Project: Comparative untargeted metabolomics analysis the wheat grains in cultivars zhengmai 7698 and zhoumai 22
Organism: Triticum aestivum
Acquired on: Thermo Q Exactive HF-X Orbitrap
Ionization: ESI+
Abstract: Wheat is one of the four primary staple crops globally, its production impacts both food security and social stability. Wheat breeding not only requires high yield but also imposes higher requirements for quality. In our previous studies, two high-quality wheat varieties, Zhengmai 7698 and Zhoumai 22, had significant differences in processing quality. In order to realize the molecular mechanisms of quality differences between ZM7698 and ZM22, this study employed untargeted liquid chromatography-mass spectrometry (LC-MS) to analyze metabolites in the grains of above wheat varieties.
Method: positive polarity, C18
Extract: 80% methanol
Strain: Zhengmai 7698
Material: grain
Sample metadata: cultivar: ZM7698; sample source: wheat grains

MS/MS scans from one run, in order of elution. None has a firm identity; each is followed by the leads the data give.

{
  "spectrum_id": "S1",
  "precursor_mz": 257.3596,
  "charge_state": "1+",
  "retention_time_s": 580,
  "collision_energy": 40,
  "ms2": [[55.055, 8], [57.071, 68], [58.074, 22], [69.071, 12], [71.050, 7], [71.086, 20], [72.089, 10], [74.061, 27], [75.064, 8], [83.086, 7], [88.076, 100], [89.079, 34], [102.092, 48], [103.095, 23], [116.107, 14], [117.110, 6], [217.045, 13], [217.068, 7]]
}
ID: Fragments with one fitting formula: 57.071 C4H9+, 55.055 C4H7+. No confident formula. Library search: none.

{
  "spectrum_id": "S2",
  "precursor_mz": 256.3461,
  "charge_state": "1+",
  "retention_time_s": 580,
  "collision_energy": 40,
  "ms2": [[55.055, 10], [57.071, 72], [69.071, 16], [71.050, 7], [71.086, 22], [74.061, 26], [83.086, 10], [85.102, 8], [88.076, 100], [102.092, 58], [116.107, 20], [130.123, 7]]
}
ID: Fragments with one fitting formula: 55.055 C4H7+. No confident formula. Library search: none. The spectrum may be mixed.

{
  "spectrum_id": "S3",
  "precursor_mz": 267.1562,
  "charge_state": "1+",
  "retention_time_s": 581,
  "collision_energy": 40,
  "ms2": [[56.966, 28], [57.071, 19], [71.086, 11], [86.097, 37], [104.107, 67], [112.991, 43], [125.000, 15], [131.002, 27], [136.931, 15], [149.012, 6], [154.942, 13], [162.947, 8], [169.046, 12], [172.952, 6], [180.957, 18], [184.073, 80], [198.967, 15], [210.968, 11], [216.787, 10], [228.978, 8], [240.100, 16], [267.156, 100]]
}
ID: Fragments with one fitting formula: 104.107 C5H14NO+, 86.097 C5H12N+, 71.086 C5H11+, 57.071 C4H9+. Possible markers: 104.107 (choline). No confident formula. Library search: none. The spectrum may be mixed.

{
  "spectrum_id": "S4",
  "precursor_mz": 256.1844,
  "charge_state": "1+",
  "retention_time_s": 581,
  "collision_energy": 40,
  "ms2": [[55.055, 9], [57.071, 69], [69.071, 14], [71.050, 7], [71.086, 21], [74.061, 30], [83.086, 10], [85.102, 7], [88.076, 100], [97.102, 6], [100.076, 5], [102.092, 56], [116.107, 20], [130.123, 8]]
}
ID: Fragments with one fitting formula: 97.102 C7H13+, 85.102 C6H13+, 83.086 C6H11+, 71.086 C5H11+, 69.071 C5H9+, 57.071 C4H9+, 55.055 C4H7+. No confident formula. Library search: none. The spectrum may be mixed.

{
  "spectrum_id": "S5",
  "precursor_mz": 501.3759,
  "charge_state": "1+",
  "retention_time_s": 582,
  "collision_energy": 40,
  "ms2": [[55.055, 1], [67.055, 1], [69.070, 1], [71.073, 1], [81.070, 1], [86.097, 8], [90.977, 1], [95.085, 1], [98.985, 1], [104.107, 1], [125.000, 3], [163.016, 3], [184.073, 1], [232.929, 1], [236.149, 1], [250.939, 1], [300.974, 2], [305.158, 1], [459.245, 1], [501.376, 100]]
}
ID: Fragments with one fitting formula: 104.107 C5H14NO+, 95.085 C7H11+, 86.097 C5H12N+, 81.070 C6H9+, 69.070 C5H9+, 67.055 C5H7+, 55.055 C4H7+. No confident formula. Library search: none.

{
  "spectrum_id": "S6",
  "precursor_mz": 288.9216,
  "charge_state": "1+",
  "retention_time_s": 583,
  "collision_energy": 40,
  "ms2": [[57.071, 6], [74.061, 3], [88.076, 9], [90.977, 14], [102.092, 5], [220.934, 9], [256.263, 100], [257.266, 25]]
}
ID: Likely inorganic or metal-containing ion. A better scan would help confirm this. Confidence 0.78.

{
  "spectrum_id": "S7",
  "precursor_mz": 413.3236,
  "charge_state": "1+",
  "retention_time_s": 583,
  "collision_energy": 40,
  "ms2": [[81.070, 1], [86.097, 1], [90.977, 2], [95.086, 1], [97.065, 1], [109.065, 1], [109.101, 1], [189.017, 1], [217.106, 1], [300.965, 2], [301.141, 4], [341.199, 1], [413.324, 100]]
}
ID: Fragments with one fitting formula: 109.101 C8H13+, 97.065 C6H9O+, 95.086 C7H11+, 86.097 C5H12N+, 81.070 C6H9+. Possible markers: 86.097 (leucine or isoleucine immonium). No confident formula. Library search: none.

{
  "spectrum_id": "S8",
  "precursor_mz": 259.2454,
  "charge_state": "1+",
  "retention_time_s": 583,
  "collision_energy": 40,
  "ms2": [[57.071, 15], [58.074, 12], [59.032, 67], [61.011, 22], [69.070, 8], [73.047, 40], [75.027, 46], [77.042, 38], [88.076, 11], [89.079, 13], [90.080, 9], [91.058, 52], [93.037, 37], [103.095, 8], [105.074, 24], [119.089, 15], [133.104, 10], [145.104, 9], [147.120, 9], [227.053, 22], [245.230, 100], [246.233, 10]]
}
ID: Fragments with one fitting formula: 57.071 C4H9+. No confident formula. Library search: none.
